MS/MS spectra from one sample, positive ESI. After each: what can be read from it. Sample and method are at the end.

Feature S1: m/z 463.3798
BIG PEAKS (> 33 %): m/z 165.0909 [C10H13O2+]
MID-SIZE PEAKS (8–33 %): m/z 149.0976 / 166.0949 / 177.0920 [C11H13O2+] / 191.1074 [C12H15O2+] / 203.1059 / 205.1239 / 231.1362 / 427.3557 / 428.3610
SMALL PEAKS (≤ 8 %): m/z 163.1120 [C11H15O+] / 189.0904 [C12H13O2+] / 289.2151 / 345.2762
Assignment: Best ion formula, uncertain: C29H51O4+. This scan alone may not settle the call. Confidence 0.75. tR 502 s.
Structure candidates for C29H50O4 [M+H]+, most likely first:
  Cc1c(C)c2c(c(C)c1O)CCC(C)(CCCC(C)CCCC(C)(O)CCCC(C)(C)O)O2, p=18%
  Cc1c(C)c2c(c(C)c1O)CCC(C)(CCCC(C)CC(O)CC(C)CCCC(C)(C)O)O2, p=6%
  something else, p=76%

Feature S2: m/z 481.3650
BIG PEAKS (> 33 %): m/z 163.1476 [C12H19+] / 203.1791 [C15H23+] / 215.1805 [C16H23+] / 423.3631 [C30H47O+ loss of H3NaO2] / 481.3662 [precursor]
MID-SIZE PEAKS (8–33 %): m/z 121.1018 [C9H13+] / 133.1020 [C10H13+] / 135.1171 [C10H15+] / 149.1330 [C11H17+] / 161.1335 [C12H17+] / 189.1644 [C14H21+] / 229.1958 [C17H25+] / 247.2062 [C17H27O+] / 441.3728 [C30H49O2+ loss of HNaO]
Assignment: Likely formula C30H50O3 ([M+Na]+, ion C30H50NaO3+). Confidence 0.87. tR 443 s.

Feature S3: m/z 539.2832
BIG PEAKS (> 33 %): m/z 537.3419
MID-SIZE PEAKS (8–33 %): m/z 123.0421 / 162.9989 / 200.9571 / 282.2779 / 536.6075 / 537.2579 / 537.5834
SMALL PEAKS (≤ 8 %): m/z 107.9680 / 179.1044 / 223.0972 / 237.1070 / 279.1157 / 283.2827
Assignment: Best ion formula, uncertain: C26H44NaO10+. The call may need more than this one scan. Much of the strong signal is not assigned to this ion. tR 713 s.

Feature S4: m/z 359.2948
BIG PEAKS (> 33 %): m/z 95.0858 [C7H11+] / 107.0855 [C8H11+] / 109.1016 [C8H13+] / 121.1017 [C9H13+] / 135.1169 [C10H15+] / 149.1325 [C11H17+] / 163.1472
MID-SIZE PEAKS (8–33 %): m/z 81.0703 [C6H9+] / 93.0699 [C7H9+] / 133.1003 / 147.1173 [C11H15+] / 161.1333 [C12H17+] / 189.1643 [C14H21+] / 359.2937 [precursor]
Assignment: [M+H-H2O]+ of C24H40O3; best candidate, uncertain: Lithocholic acid, CC(CCC(=O)O)C1CCC2C3CCC4CC(O)CCC4(C)C3CCC12C. Class: Steroids and steroid derivatives. Confidence 0.60. tR 423 s.
Structure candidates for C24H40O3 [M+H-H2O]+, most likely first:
  Lithocholic acid, CC(CCC(=O)O)C1CCC2C3CCC4CC(O)CCC4(C)C3CCC12C, p=60%
  CC(CCC(=O)O)C1CCC2C3CCC4CCCC(O)C4(C)C3CCC12C, p=4%
  7alpha-Hydroxy-5beta-cholan-24-oic Acid, CC(CCC(=O)O)C1CCC2C3C(O)CC4CCCCC4(C)C3CCC12C, p=3%
  something else, p=33%

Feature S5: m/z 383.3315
BIG PEAKS (> 33 %): m/z 163.1476 [C12H19+] / 215.1801 [C16H23+]
MID-SIZE PEAKS (8–33 %): m/z 107.0856 [C8H11+] / 121.1024 / 133.1006 [C10H13+] / 135.1172 [C10H15+] / 149.1321 [C11H17+] / 161.1319 [C12H17+] / 175.1488 [C13H19+] / 177.1641 [C13H21+] / 189.1635 [C14H21+] / 201.1636 [C15H21+] / 229.1960 [C17H25+] / 365.3187
Assignment: Likely formula C27H42O ([M+H]+, ion C27H43O+). Confidence 0.71. tR 444 s.

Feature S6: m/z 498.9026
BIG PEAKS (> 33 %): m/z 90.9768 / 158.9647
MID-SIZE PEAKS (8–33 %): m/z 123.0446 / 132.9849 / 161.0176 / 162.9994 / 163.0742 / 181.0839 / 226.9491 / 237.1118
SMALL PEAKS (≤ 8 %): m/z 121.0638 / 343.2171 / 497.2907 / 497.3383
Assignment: Probably not a sample metabolite as such: salt cluster ion, C7H7O14Na8+. Confidence 0.64. tR 706 s.

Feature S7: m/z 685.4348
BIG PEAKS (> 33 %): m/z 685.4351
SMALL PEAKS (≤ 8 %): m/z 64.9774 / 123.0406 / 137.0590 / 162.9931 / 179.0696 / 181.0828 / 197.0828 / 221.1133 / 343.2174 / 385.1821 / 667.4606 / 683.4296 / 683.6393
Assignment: Best ion formula, uncertain: C42H63NaO4P+. This scan alone may not settle the call. tR 679 s.

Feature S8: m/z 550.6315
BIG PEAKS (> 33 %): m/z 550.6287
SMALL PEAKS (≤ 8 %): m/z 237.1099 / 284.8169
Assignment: Likely siloxane background ion. This scan alone may not settle the call. Confidence 0.80. tR 507 s.

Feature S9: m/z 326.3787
BIG PEAKS (> 33 %): m/z 326.3788 [precursor]
MID-SIZE PEAKS (8–33 %): m/z 186.2214 [C12H28N+]
SMALL PEAKS (≤ 8 %): m/z 187.2253
Assignment: [M]+ of C22H48N: Didecyl-dimethylammonium, CCCCCCCCCC[N+](C)(C)CCCCCCCCCC, or an isomer much like it. Class: Organonitrogen compounds. Confidence 0.96. tR 448 s.
Structure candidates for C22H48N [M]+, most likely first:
  Didecyl-dimethylammonium, CCCCCCCCCC[N+](C)(C)CCCCCCCCCC, p=96%
  something else, p=4%

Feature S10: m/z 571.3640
BIG PEAKS (> 33 %): m/z 357.2804 [C24H37O2+]
MID-SIZE PEAKS (8–33 %): m/z 203.1760 / 221.1548 [C14H21O2+] / 229.1970 / 247.1718 / 321.2608 / 339.2692 [C24H35O+] / 358.2828
SMALL PEAKS (≤ 8 %): m/z 137.0585 / 147.1171 [C11H15+] / 175.1517 / 207.1350 / 261.1813 / 275.2018 [C18H27O2+]
Assignment: Likely formula C34H50O7 ([M+H]+, ion C34H51O7+). This ion alone may not settle the call. Confidence 0.85. tR 440 s.

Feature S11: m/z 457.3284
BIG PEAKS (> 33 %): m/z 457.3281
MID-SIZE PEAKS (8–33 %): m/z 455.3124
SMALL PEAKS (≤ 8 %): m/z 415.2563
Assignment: Best ion formula, uncertain: C27H46NaO4+. This scan alone may not settle the call. tR 428 s.

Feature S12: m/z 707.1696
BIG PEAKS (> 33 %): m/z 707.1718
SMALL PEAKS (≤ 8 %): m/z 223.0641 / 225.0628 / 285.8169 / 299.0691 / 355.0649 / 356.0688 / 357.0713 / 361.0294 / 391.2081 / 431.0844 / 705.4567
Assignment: Likely siloxane background ion. This scan alone may not settle the call. Confidence 0.93. tR 575 s.

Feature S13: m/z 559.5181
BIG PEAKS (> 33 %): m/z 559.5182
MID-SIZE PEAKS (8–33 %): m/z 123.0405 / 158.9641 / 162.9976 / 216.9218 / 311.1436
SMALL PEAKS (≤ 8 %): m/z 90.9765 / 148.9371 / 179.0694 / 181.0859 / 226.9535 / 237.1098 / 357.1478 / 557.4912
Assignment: Likely inorganic or metal-containing ion. Confidence 0.80. tR 708 s.

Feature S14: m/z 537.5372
BIG PEAKS (> 33 %): m/z 282.2804 [C18H36NO+]
MID-SIZE PEAKS (8–33 %): m/z 281.2966 / 283.2810 / 299.3087
SMALL PEAKS (≤ 8 %): m/z 123.0406 / 158.9645 / 162.9992 / 175.0329 / 181.0860 / 284.2916 / 295.1553 / 300.3098 / 310.3119 / 535.3264
Assignment: Best ion formula, uncertain: C34H69N2O2+. This scan alone may not settle the call. Confidence 0.84. tR 693 s.
Structure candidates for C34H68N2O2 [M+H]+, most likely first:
  N-[2-(hexadecanoylamino)ethyl]hexadecanamide, CCCCCCCCCCCCCCCC(=O)NCCNC(=O)CCCCCCCCCCCCCCC, p=28%
  2-hexyl-N-[2-(2-hexyldecanoylamino)ethyl]decanamide, CCCCCCCCC(CCCCCC)C(=O)NCCNC(=O)C(CCCCCC)CCCCCCCC, p=5%
  something else, p=67%

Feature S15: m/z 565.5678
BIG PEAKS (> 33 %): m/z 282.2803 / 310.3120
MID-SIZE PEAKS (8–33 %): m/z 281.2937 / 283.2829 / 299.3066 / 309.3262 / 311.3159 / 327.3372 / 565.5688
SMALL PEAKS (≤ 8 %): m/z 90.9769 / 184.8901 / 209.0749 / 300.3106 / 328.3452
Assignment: Composition C36H73N2O2+; not identified further. tR 598 s.

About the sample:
Species: Acinonyx jubatus
Instrument: maXis
Study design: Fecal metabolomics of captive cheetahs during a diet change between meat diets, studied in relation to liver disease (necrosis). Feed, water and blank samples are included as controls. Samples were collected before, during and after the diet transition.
This injection: material: feces; method: C18 positive ESI maXis; health: healthy; time: DAY 88
Dataset: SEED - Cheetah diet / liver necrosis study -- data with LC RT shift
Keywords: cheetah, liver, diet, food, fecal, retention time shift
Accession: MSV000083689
